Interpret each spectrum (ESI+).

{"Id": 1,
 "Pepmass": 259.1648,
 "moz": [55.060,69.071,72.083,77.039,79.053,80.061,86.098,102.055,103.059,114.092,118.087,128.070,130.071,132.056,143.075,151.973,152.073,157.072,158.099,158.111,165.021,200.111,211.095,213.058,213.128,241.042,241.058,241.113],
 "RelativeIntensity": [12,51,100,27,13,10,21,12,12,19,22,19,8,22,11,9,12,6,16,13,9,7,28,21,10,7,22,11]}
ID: Best ion formula, uncertain: C12H23N2O4+. Eluted at 622 s.

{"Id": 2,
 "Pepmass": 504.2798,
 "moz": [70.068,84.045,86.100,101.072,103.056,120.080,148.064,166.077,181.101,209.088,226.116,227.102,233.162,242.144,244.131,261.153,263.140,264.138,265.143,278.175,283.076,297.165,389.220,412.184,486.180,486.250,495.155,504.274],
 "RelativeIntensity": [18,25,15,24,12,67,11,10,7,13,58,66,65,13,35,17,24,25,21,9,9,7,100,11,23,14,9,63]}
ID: Low-mass fragments fit 103.056 C8H7+, 84.045 C4H6NO+. Eluted at 621 s.

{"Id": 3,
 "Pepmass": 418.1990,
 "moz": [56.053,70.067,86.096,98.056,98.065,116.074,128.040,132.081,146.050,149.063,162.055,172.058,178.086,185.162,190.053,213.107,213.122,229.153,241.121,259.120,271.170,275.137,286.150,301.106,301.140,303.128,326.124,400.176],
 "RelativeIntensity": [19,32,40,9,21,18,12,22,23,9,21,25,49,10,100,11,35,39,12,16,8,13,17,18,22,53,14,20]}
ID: Low-mass fragments fit 132.081 C9H10N+, 86.096 C5H12N+. Eluted at 622 s.

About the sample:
Source given for the study: vinegar
MS platform: Agilent 5977B,  TripleTOF5600
Sample metadata: material: commercial vinegar
Project: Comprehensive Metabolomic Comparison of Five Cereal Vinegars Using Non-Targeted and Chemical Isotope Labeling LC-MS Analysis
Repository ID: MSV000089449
